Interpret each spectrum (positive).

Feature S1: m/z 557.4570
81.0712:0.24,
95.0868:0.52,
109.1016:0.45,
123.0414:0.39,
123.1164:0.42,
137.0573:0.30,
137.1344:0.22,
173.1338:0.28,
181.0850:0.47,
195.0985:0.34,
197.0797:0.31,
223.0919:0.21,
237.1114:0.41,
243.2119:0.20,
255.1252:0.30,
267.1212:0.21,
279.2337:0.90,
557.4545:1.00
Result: The ion at 279.2337 would be the monomer if this is a proton-bound dimer. Low-mass fragments fit 173.1338 C13H17+, 109.1016 C8H13+. Observed at 6.8 min.

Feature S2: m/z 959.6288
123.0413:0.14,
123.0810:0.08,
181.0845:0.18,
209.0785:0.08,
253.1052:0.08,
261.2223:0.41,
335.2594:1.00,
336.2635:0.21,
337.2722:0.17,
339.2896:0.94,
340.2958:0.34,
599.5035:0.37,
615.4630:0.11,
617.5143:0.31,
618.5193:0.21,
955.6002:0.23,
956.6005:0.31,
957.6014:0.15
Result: Low-mass fragments fit 123.0810 C8H11O+. Observed at 6.6 min.

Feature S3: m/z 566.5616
184.1700:0.72 C11H22NO+,
185.1731:0.09,
366.3737:0.08 C24H48NO+,
549.5410:0.04,
566.5621:1.00 precursor
Result: Ion C35H72N3O2+, likely [M+H]+ of C35H71N3O2; structure open. Estimated probability 0.87. Observed at 6.0 min.
Ranked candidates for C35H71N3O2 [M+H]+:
  CCCCCCCCCCCCCCCCCCCC(=O)NCCCCNCCCNC(=O)CCCCCCC (in silico) (0.14)
  none of these (0.86)

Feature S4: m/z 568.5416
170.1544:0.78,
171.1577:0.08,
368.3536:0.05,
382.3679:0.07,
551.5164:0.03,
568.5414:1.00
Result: Tentative formulas, best first: C34H70N3O3+ 0.80. Top candidate: [M+H]+ of C34H69N3O3. Assuming C34H70N3O3+: fragment formulas: 551.5164 C34H67N2O3+, 382.3679 C24H48NO2+, 368.3536 C23H46NO2+, 170.1544 C10H20NO+. Observed at 5.7 min.

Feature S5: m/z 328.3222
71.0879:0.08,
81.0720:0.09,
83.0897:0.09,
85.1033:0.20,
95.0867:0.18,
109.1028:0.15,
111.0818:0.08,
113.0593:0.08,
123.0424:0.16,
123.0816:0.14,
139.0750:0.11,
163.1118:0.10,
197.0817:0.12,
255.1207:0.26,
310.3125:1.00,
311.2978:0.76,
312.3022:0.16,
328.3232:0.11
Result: Tentatively NAE 18:0, CCCCCCCCCCCCCCCCCC(=O)NCCO or a related isomer (C20H41NO2, [M+H]+). Observed at 6.2 min.

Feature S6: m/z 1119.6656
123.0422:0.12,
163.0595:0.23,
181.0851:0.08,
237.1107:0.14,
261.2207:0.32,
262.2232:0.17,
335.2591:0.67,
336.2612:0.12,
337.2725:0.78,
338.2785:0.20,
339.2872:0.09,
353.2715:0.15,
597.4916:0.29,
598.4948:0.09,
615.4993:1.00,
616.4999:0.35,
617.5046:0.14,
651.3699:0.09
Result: No confident match or formula. Observed at 6.0 min.

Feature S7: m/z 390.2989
109.1002:0.05,
111.0440:0.05 C6H7O2+,
123.0429:0.05,
123.0793:0.11 C6H12NaO+,
124.0824:0.04,
139.0765:0.03 C8H11O2+,
149.0236:0.05,
177.0947:0.07,
177.1246:0.04,
255.1199:0.06,
305.1711:0.05,
308.2966:0.44 C20H38NO+ (loss of C2H3NaO2),
309.2982:0.09,
330.2820:0.07,
335.1513:0.04,
335.2171:0.04,
343.1916:0.04,
390.3000:1.00 precursor
Result: Ion C22H41NNaO3+, likely [M+Na]+ of C22H41NO3; structure open. This ion alone may not settle the call. Estimated probability 0.77. Observed at 6.2 min.

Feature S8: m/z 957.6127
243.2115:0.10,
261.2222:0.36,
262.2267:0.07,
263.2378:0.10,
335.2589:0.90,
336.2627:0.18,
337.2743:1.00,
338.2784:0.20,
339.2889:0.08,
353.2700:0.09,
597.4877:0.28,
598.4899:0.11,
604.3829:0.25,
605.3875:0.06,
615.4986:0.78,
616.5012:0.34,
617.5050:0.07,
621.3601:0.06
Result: Unassigned. Observed at 6.3 min.

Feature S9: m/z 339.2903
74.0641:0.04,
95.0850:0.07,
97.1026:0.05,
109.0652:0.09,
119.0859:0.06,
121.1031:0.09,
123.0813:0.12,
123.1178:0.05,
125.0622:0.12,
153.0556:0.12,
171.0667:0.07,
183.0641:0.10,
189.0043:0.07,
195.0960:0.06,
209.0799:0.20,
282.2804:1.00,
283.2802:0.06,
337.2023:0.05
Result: Ion formula C21H39O3+; adduct and structure open. This ion alone may not settle the call. Some main peaks are unassigned, so the spectrum may be mixed. Observed at 6.1 min.

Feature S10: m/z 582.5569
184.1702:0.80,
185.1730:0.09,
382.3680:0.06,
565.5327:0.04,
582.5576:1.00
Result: Tentative formulas, best first: C35H72N3O3+ 0.74. Top candidate: [M+H]+ of C35H71N3O3. Assuming C35H72N3O3+: fragment formulas: 565.5327 C35H69N2O3+, 382.3680 C24H48NO2+, 184.1702 C11H22NO+. Observed at 5.8 min.

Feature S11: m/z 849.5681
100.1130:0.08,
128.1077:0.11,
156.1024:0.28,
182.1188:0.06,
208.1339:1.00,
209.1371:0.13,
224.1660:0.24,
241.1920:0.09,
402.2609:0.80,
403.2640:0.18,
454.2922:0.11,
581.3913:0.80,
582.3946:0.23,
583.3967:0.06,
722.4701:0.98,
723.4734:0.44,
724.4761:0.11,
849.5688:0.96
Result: Low-mass fragments fit 156.1024 C8H14NO2+, 128.1077 C7H14NO+, 100.1130 C6H14N+. Observed at 5.8 min.

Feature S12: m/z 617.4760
123.0420:0.02,
181.0823:0.02,
195.0990:0.02 C9H16NaO3+,
197.0796:0.02 C8H14NaO4+,
235.1326:0.02 C14H19O3+,
255.1204:0.02 C11H20NaO5+,
293.1235:0.02,
306.2810:0.06,
307.2829:0.02,
329.1560:0.03,
335.2194:0.04 C18H32NaO4+,
337.2338:0.05,
339.2520:0.32 C18H36NaO4+,
340.2551:0.06,
540.0037:0.03,
614.4500:0.02,
615.4607:0.10,
617.4758:1.00 precursor
Result: Ion C36H66NaO6+, likely [M+Na]+ of C36H66O6; structure open. This ion alone may not settle the call. Estimated probability 0.70. Observed at 6.7 min.

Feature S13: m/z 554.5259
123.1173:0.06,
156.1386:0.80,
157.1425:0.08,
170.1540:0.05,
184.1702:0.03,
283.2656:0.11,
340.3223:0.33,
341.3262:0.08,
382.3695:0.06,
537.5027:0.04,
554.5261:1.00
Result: Tentative formulas, best first: C33H68N3O3+ 0.83. Top candidate: [M+H]+ of C33H67N3O3. Assuming C33H68N3O3+: main product ions: 537.5027 C33H65N2O3+, 382.3695 C24H48NO2+, 340.3223 C21H42NO2+, 283.2656 C18H35O2+, 184.1702 C11H22NO+, 170.1540 C10H20NO+, 156.1386 C9H18NO+, 123.1173 C9H15+. Observed at 5.6 min.

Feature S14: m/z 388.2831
306.2801:0.31 C20H36NO+ (loss of C2H3NaO2),
307.2837:0.06,
328.2615:0.04 C20H35NNaO+ (loss of C2H4O2),
388.2833:1.00 precursor
Result: Tentative composition C22H39NNaO3+. Estimated probability 0.71. Observed at 5.9 min.

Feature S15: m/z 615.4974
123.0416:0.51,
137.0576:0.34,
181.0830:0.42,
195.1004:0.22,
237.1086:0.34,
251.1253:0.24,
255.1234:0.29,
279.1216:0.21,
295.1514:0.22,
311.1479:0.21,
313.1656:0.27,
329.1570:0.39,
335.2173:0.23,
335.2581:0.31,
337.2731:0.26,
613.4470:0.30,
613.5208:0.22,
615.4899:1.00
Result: No confident match or formula. Observed at 7.0 min.

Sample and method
Organism: Pyrenochaeta gentianicola
Instrument: impact HD
Preparation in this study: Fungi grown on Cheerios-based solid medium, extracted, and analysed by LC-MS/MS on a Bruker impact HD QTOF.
Medium: Cheerios-based medium
Material: fungal culture extract
Data set: Metabolomic fungi samples grown on a Cheerios-based medium UPDATED
